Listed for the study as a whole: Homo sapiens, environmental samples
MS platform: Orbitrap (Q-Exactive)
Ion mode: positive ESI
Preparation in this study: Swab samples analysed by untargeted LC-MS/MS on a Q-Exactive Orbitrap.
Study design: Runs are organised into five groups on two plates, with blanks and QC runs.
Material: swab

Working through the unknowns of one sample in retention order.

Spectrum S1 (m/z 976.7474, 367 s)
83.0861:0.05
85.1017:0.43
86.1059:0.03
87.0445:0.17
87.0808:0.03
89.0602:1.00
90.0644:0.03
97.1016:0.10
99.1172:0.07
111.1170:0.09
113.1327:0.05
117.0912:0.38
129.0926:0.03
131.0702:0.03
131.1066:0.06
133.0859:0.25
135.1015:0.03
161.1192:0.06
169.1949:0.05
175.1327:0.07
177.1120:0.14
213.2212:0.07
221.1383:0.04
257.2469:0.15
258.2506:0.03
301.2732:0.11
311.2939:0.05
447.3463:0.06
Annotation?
Fragments with one fitting formula: 169.1949 C12H25+, 131.1066 C7H15O2+, 117.0912 C6H13O2+, 111.1170 C8H15+, 99.1172 C7H15+, 97.1016 C7H13+, 89.0602 C4H9O2+, 87.0445 C4H7O2+, 85.1017 C6H13+, 83.0861 C6H11+. Possible markers: 89.0602 (polyethylene glycol unit). Formula: undetermined. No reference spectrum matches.

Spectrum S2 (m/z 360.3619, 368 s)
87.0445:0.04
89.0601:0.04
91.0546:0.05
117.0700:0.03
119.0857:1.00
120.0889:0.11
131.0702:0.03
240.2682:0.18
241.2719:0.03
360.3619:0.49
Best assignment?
Tentatively (4-ethylphenyl)methyl-dimethyl-tetradecylazanium, CCCCCCCCCCCCCC[N+](C)(C)Cc1ccc(CC)cc1 or a related isomer (C25H46N, [M]+). Likely class: Benzene and substituted derivatives.
Peak assignments: 91.0546 = C7H7+ | 119.0857 = C9H11+ | 240.2682 = C16H34N+ | 360.3619 = C25H46N+ (precursor)
Ranked candidates for C25H46N [M]+: (4-ethylphenyl)methyl-dimethyl-tetradecylazanium, CCCCCCCCCCCCCC[N+](C)(C)Cc1ccc(CC)cc1, p=0.61 | not listed, p=0.39

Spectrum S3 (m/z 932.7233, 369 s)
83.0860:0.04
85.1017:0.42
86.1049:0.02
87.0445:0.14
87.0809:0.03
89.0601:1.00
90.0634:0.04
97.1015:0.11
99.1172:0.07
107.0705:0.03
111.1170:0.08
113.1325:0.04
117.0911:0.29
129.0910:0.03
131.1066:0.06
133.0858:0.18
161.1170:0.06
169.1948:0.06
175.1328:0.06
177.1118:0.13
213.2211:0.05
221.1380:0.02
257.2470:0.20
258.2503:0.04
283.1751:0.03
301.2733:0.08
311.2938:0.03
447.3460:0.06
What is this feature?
Best ion formula, uncertain: C48H102NO15+.
Peak assignments: 83.0860 = C6H11+ | 85.1017 = C6H13+ | 87.0445 = C4H7O2+ | 89.0601 = C4H9O2+ | 97.1015 = C7H13+ | 99.1172 = C7H15+ | 111.1170 = C8H15+ | 117.0911 = C6H13O2+ | 131.1066 = C7H15O2+ | 161.1170 = C8H17O3+ | 169.1948 = C12H25+ | 175.1328 = C9H19O3+ | 213.2211 = C14H29O+ | 257.2470 = C16H33O2+ | 301.2733 = C18H37O3+ | 447.3460 = C28H47O4+

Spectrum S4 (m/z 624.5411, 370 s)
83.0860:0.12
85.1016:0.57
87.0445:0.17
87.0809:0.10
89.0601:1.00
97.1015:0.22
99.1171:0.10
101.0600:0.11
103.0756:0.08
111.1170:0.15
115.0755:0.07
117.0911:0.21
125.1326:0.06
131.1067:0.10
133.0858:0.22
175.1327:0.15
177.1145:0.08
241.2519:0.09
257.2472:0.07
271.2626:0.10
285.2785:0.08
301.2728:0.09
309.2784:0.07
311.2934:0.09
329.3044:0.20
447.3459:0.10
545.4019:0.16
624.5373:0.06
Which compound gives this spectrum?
Fragments with one fitting formula: 131.1067 C7H15O2+, 125.1326 C9H17+, 117.0911 C6H13O2+, 115.0755 C6H11O2+, 111.1170 C8H15+, 103.0756 C5H11O2+, 101.0600 C5H9O2+, 99.1171 C7H15+, 97.1015 C7H13+, 89.0601 C4H9O2+, 87.0809 C5H11O+, 87.0445 C4H7O2+, 85.1016 C6H13+, 83.0860 C6H11+. Possible markers: 89.0601 (polyethylene glycol unit). Formula: undetermined. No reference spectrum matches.

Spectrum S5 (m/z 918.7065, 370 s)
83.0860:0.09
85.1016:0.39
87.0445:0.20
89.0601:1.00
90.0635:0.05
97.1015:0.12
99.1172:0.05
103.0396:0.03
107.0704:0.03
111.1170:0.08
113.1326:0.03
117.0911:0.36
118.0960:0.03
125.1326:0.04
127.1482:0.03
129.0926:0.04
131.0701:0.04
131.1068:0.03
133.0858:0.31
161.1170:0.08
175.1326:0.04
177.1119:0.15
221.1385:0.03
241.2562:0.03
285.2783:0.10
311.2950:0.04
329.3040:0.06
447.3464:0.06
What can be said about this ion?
Fragments with one fitting formula: 117.0911 C6H13O2+, 111.1170 C8H15+, 99.1172 C7H15+, 97.1015 C7H13+, 89.0601 C4H9O2+, 87.0445 C4H7O2+, 85.1016 C6H13+, 83.0860 C6H11+. Possible markers: 89.0601 (polyethylene glycol unit). Formula: undetermined. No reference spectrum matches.

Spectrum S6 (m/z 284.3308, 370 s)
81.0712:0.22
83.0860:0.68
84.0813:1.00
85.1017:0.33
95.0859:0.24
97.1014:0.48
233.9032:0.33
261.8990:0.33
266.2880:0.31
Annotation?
Candidate ion formulas, none certain: C19H42N+, score 0.72. Under C19H42N+: fragments: 97.1014 C7H13+, 85.1017 C6H13+, 83.0860 C6H11+. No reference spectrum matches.

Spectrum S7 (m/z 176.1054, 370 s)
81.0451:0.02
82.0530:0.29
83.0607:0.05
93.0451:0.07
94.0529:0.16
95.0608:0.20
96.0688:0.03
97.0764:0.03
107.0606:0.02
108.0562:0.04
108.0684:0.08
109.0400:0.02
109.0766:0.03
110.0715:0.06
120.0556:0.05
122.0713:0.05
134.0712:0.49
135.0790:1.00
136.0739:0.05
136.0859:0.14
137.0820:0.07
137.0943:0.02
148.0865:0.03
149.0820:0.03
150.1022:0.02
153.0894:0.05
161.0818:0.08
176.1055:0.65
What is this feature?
Fragments with one fitting formula: 134.0712 C7H8N3+, 122.0713 C6H8N3+, 120.0556 C6H6N3+, 110.0715 C5H8N3+. Formula: undetermined. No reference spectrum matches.

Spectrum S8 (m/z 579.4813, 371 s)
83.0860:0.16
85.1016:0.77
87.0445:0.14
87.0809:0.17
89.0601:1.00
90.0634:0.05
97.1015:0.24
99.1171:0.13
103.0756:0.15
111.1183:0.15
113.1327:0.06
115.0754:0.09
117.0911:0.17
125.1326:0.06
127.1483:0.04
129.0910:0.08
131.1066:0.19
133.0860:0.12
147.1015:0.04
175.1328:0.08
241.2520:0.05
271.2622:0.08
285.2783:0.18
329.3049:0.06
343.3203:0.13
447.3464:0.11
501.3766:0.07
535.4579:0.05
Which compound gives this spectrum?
Tentatively CCCCCCCCCCCCCCOCC(C)OCC(C)OCC(C)OCC(C)OCCOCCOCCO or a related isomer (C32H66O8, [M+H]+). Likely class: Organooxygen compounds.
Peak assignments: 83.0860 = C6H11+ | 85.1016 = C6H13+ | 87.0445 = C4H7O2+ | 87.0809 = C5H11O+ | 97.1015 = C7H13+ | 99.1171 = C7H15+ | 103.0756 = C5H11O2+ | 113.1327 = C8H17+ | 115.0754 = C6H11O2+ | 117.0911 = C6H13O2+ | 125.1326 = C9H17+ | 127.1483 = C9H19+ | 129.0910 = C7H13O2+ | 131.1066 = C7H15O2+ | 147.1015 = C7H15O3+ | 175.1328 = C9H19O3+ | 285.2783 = C18H37O2+ | 329.3049 = C20H41O3+ | 343.3203 = C21H43O3+ | 535.4579 = C30H63O7+ (C2H4O lost)
Ranked candidates for C32H66O8 [M+H]+: CCCCCCCCCCCCCCOCC(C)OCC(C)OCC(C)OCC(C)OCCOCCOCCO, p=0.38 | CCCCCCCCCCCCCOCC(C)OCC(C)OCC(C)OCC(C)OCC(C)OCCOCCO, p=0.08 | not listed, p=0.54

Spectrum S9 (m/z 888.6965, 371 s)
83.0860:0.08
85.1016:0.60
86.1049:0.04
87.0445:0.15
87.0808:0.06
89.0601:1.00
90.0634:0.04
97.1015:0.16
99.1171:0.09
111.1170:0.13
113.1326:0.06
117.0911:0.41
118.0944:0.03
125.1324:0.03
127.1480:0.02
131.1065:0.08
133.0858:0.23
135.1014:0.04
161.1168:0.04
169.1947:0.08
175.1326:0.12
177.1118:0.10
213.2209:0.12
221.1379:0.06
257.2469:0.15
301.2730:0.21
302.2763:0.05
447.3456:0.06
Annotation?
C46H98NO14+; most likely C46H94O14 as [M+NH4]+. No structure assigned.
Peak assignments: 83.0860 = C6H11+ | 85.1016 = C6H13+ | 87.0445 = C4H7O2+ | 87.0808 = C5H11O+ | 89.0601 = C4H9O2+ | 97.1015 = C7H13+ | 99.1171 = C7H15+ | 111.1170 = C8H15+ | 113.1326 = C8H17+ | 117.0911 = C6H13O2+ | 131.1065 = C7H15O2+ | 169.1947 = C12H25+ | 175.1326 = C9H19O3+ | 213.2209 = C14H29O+ | 221.1379 = C10H21O5+

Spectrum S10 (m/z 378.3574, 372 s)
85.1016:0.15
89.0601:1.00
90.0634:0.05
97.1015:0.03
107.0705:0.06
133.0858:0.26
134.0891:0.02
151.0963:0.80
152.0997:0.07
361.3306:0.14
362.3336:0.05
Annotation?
Tentatively 2-[2-(2-pentadecoxyethoxy)ethoxy]ethanol, CCCCCCCCCCCCCCCOCCOCCOCCO or a related isomer (C21H44O4, [M+NH4]+). Likely class: Organooxygen compounds.
Peak assignments: 85.1016 = C6H13+ | 107.0705 = C4H11O3+ | 151.0963 = C6H15O4+ | 361.3306 = C21H45O4+ (NH3 lost)
Ranked candidates for C21H44O4 [M+NH4]+: 2-[2-(2-pentadecoxyethoxy)ethoxy]ethanol, CCCCCCCCCCCCCCCOCCOCCOCCO, p=0.66 | not listed, p=0.34

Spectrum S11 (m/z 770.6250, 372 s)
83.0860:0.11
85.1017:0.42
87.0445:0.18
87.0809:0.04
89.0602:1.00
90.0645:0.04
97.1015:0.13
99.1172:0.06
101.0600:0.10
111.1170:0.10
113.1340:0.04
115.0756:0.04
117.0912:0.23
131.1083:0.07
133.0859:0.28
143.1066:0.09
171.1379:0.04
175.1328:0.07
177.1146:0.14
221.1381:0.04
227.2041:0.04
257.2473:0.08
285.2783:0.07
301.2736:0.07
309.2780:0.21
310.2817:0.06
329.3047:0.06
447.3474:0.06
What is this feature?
Fragments with one fitting formula: 143.1066 C8H15O2+, 117.0912 C6H13O2+, 111.1170 C8H15+, 101.0600 C5H9O2+, 99.1172 C7H15+, 97.1015 C7H13+, 89.0602 C4H9O2+, 87.0445 C4H7O2+, 85.1017 C6H13+, 83.0860 C6H11+. Possible markers: 89.0602 (polyethylene glycol unit). Formula: undetermined. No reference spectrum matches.

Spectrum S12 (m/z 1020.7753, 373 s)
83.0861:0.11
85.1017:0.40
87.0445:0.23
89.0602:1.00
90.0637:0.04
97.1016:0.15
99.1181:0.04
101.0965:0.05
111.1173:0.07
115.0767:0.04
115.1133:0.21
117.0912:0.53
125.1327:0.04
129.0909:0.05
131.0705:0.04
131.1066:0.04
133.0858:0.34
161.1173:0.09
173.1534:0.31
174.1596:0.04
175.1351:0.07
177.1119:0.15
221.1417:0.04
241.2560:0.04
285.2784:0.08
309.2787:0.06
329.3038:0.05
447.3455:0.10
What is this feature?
C52H110NO17+; most likely C52H106O17 as [M+NH4]+. No structure assigned.
Peak assignments: 83.0861 = C6H11+ | 85.1017 = C6H13+ | 87.0445 = C4H7O2+ | 89.0602 = C4H9O2+ | 97.1016 = C7H13+ | 101.0965 = C6H13O+ | 111.1173 = C8H15+ | 117.0912 = C6H13O2+ | 125.1327 = C9H17+ | 129.0909 = C7H13O2+ | 131.0705 = C6H11O3+ | 161.1173 = C8H17O3+ | 173.1534 = C10H21O2+ | 285.2784 = C18H37O2+ | 309.2787 = C20H37O2+

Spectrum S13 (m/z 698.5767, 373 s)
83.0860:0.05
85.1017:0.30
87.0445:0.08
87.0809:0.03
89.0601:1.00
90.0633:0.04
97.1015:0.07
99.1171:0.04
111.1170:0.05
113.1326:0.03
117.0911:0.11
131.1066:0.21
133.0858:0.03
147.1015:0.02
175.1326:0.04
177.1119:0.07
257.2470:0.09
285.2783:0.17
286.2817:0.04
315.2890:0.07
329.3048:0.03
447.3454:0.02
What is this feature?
C37H80NO10+; most likely C37H76O10 as [M+NH4]+. No structure assigned. Likely class: Organooxygen compounds.
Peak assignments: 83.0860 = C6H11+ | 85.1017 = C6H13+ | 87.0445 = C4H7O2+ | 97.1015 = C7H13+ | 111.1170 = C8H15+ | 117.0911 = C6H13O2+ | 131.1066 = C7H15O2+ | 175.1326 = C9H19O3+ | 257.2470 = C16H33O2+ | 285.2783 = C18H37O2+ | 315.2890 = C19H39O3+
Ranked candidates for C37H76O10 [M+NH4]+: CCCCCCCCCCCCCCOCC(C)OCC(C)OCC(C)OCC(C)OCC(C)OCCOCCOCCOCCO, p=0.10 | not listed, p=0.90

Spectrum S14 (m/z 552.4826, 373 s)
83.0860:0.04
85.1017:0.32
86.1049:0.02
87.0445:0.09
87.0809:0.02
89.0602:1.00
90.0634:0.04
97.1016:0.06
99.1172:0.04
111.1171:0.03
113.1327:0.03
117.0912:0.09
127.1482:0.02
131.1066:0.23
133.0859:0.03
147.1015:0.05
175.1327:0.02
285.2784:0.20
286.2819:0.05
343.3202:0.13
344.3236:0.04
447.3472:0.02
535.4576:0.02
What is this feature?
C30H66NO7+; most likely C30H62O7 as [M+NH4]+. No structure assigned. Likely class: Organooxygen compounds.
Peak assignments: 83.0860 = C6H11+ | 85.1017 = C6H13+ | 87.0445 = C4H7O2+ | 97.1016 = C7H13+ | 99.1172 = C7H15+ | 117.0912 = C6H13O2+ | 131.1066 = C7H15O2+ | 147.1015 = C7H15O3+ | 285.2784 = C18H37O2+
Ranked candidates for C30H62O7 [M+NH4]+: CCCCCCCCCCCCCCOCC(C)OCC(C)OCC(C)OCC(C)OCCOCCO, p=0.07 | CCCCCCCCCCCCCCOCCOCCOCC(C)OCC(C)OCC(C)OCC(C)O (in silico), p=0.04 | not listed, p=0.89

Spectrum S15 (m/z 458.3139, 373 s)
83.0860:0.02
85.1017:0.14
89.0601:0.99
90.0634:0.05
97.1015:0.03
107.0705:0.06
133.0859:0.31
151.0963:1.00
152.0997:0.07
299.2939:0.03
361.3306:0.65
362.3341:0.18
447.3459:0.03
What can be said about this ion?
Likely 2-[2-(2-pentadecoxyethoxy)ethoxy]ethyl hydrogen sulfate, CCCCCCCCCCCCCCCOCCOCCOCCOS(=O)(=O)O or a close isomer (C21H44O7S, [M+NH4]+). Likely class: Organic sulfuric acids and derivatives.
Peak assignments: 85.1017 = C6H13+ | 89.0601 = C4H9O2+ | 107.0705 = C4H11O3+ | 151.0963 = C6H15O4+ | 361.3306 = C21H45O4+ (H3NO3S lost)
Ranked candidates for C21H44O7S [M+NH4]+: 2-[2-(2-pentadecoxyethoxy)ethoxy]ethyl hydrogen sulfate, CCCCCCCCCCCCCCCOCCOCCOCCOS(=O)(=O)O, p=0.71 | not listed, p=0.29

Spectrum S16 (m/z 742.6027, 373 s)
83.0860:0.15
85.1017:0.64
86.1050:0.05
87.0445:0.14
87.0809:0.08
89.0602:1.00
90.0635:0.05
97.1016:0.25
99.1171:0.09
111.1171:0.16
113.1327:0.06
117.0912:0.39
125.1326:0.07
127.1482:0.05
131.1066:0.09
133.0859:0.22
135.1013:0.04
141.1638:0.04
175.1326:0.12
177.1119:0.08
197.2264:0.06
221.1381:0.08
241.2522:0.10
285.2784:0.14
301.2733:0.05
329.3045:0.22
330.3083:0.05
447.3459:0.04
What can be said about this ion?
C39H84NO11+; most likely C39H80O11 as [M+NH4]+. No structure assigned. Likely class: Organooxygen compounds.
Peak assignments: 83.0860 = C6H11+ | 85.1017 = C6H13+ | 87.0445 = C4H7O2+ | 87.0809 = C5H11O+ | 97.1016 = C7H13+ | 99.1171 = C7H15+ | 111.1171 = C8H15+ | 113.1327 = C8H17+ | 117.0912 = C6H13O2+ | 125.1326 = C9H17+ | 127.1482 = C9H19+ | 131.1066 = C7H15O2+ | 135.1013 = C6H15O3+ | 175.1326 = C9H19O3+ | 197.2264 = C14H29+ | 241.2522 = C16H33O+ | 285.2784 = C18H37O2+ | 301.2733 = C18H37O3+ | 329.3045 = C20H41O3+

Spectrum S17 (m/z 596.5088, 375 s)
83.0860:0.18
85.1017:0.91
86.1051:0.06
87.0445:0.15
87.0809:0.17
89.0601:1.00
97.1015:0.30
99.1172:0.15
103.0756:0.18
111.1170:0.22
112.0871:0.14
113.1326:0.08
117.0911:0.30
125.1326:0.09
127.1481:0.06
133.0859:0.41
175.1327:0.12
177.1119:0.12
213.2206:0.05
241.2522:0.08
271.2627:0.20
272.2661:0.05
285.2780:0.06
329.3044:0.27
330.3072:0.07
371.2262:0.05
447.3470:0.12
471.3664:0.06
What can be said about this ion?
C32H70NO8+; most likely C32H66O8 as [M+NH4]+. No structure assigned. Likely class: Organooxygen compounds.
Peak assignments: 83.0860 = C6H11+ | 85.1017 = C6H13+ | 87.0445 = C4H7O2+ | 87.0809 = C5H11O+ | 97.1015 = C7H13+ | 99.1172 = C7H15+ | 103.0756 = C5H11O2+ | 111.1170 = C8H15+ | 113.1326 = C8H17+ | 117.0911 = C6H13O2+ | 125.1326 = C9H17+ | 127.1481 = C9H19+ | 175.1327 = C9H19O3+ | 241.2522 = C16H33O+ | 271.2627 = C17H35O2+
Ranked candidates for C32H66O8 [M+NH4]+: CCCCCCCCCCCCCCOCC(C)OCC(C)OCC(C)OCC(C)OCCOCCOCCO, p=0.26 | not listed, p=0.74

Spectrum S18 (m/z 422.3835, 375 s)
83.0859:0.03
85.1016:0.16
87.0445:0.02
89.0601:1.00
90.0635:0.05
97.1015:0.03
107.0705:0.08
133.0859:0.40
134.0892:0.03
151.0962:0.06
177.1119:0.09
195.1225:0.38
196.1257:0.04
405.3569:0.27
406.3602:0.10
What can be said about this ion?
Tentatively 2-[2-[2-(2-pentadecoxyethoxy)ethoxy]ethoxy]ethanol, CCCCCCCCCCCCCCCOCCOCCOCCOCCO or a related isomer (C23H48O5, [M+NH4]+). Likely class: Organooxygen compounds.
Peak assignments: 85.1016 = C6H13+ | 107.0705 = C4H11O3+ | 151.0962 = C6H15O4+ | 195.1225 = C8H19O5+ | 405.3569 = C23H49O5+ (NH3 lost)
Ranked candidates for C23H48O5 [M+NH4]+: 2-[2-[2-(2-pentadecoxyethoxy)ethoxy]ethoxy]ethanol, CCCCCCCCCCCCCCCOCCOCCOCCOCCO, p=0.53 | not listed, p=0.47

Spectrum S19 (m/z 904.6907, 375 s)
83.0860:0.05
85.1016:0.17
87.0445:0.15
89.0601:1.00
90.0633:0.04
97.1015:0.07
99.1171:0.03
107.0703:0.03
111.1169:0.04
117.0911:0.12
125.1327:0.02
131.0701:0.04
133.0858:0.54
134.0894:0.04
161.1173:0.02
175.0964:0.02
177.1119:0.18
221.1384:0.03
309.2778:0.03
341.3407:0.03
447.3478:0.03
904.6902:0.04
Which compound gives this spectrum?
C46H98NO15+; most likely C46H94O15 as [M+NH4]+. No structure assigned.
Peak assignments: 83.0860 = C6H11+ | 85.1016 = C6H13+ | 87.0445 = C4H7O2+ | 89.0601 = C4H9O2+ | 97.1015 = C7H13+ | 117.0911 = C6H13O2+ | 904.6902 = C46H98NO15+ (precursor)
Ranked candidates for C46H94O15 [M+NH4]+: CCCCCCCCCCCCCCCCCCOCCOCCOCCOCCOCCOCCOCCOCCOCCOCCOCCOCCOCCOCCO, p=0.48 | not listed, p=0.52
